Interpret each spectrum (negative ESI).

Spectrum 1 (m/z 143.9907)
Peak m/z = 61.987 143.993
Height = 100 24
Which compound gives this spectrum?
Likely inorganic or metal-containing ion. Retention time: 53 s. Collision energy 30.

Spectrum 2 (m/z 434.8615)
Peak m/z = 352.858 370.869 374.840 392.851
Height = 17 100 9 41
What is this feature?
Likely inorganic or metal-containing ion. Retention time: 54 s. Collision energy 30.

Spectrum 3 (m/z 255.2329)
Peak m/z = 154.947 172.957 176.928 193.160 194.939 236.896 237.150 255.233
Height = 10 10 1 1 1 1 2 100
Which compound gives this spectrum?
C16H31O2-; most likely C16H32O2 as [M-H]-. No structure assigned. Retention time: 54 s. Collision energy 30.

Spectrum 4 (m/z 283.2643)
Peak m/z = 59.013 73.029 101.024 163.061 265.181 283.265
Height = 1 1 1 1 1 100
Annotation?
C18H35O2-; most likely C18H36O2 as [M-H]-. No structure assigned. Retention time: 54 s. Collision energy 30.

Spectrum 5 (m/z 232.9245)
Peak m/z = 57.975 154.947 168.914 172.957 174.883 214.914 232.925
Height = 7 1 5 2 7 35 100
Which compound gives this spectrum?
Likely inorganic or metal-containing ion. Retention time: 54 s. Collision energy 30.

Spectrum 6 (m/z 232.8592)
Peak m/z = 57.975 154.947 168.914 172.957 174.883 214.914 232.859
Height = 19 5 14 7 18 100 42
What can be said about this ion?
Likely inorganic or metal-containing ion. The spectrum may be mixed. Retention time: 54 s. Collision energy 30.

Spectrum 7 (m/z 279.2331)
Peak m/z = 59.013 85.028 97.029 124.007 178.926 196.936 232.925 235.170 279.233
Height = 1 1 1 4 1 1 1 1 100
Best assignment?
Composition C18H31O2-; not identified further. Retention time: 55 s. Collision energy 30.

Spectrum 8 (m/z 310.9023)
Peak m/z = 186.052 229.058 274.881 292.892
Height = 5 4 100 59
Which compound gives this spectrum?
Likely inorganic or metal-containing ion. Retention time: 55 s. Collision energy 30.

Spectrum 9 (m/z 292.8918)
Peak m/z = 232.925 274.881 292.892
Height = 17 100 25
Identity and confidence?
Likely inorganic or metal-containing ion. A better scan would help confirm this. Retention time: 55 s. Collision energy 30.

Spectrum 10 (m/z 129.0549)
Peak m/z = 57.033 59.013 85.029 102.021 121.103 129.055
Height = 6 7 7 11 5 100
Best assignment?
C6H9O3-; most likely C6H10O3 as [M-H]-. No structure assigned. Retention time: 55 s. Collision energy 30.
Peak formulas, by exact mass: 57.033: C3H5O- (C3H4O2 lost); 59.013: C2H3O2- (C4H6O lost); 85.029: C4H5O2- (C2H4O lost); 129.055: precursor
Possible structures for C6H10O3 [M-H]- (probability): 4-Acetylbutyric acid, CC(=O)CCCC(=O)O (0.28); something else (0.72)

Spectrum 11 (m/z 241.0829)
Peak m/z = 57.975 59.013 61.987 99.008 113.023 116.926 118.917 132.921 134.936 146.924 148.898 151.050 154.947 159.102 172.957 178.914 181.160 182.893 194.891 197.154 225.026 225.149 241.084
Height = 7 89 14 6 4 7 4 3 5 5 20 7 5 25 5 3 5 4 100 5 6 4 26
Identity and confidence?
Composition C10H13N2O5-; not identified further. The spectrum may be mixed. Retention time: 55 s. Collision energy 30.

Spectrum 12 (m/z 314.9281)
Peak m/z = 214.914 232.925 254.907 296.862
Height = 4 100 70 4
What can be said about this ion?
Likely inorganic or metal-containing ion. Retention time: 56 s. Collision energy 30.

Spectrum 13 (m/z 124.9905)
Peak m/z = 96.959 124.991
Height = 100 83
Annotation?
C2H5O4S-; most likely C2H6O4S as [M-H]-. No structure assigned. Retention time: 57 s. Collision energy 30.
Peak formulas, by exact mass: 96.959: HO4S- (C2H4 lost); 124.991: precursor
Possible structures for C2H6O4S [M-H]- (probability): Isethionic acid, O=S(=O)(O)CCO (0.48); Ethyl sulfate, CCOS(=O)(=O)O (0.18); something else (0.34)

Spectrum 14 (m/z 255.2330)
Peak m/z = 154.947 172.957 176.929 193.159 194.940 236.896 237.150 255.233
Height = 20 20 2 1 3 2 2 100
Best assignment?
C16H31O2-; most likely C16H32O2 as [M-H]-. No structure assigned. Retention time: 58 s. Collision energy 30.

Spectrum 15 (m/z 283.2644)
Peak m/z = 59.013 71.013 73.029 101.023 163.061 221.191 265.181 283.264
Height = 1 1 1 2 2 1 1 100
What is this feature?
C18H35O2-; most likely C18H36O2 as [M-H]-. No structure assigned. Retention time: 58 s. Collision energy 30.

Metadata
Organism: Mus musculus
Acquired on: Thermo Q Exactive HF-X Orbitrap
Preparation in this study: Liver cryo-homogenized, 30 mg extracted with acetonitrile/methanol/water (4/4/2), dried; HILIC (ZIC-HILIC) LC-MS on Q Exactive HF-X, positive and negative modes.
This injection: extract: acetonitrile/methanol/water 4/4/2; material: Liver; treatment: fasting 18 h; method: HILIC negative mode; genotype: hepatic Pptc7 knockout
Data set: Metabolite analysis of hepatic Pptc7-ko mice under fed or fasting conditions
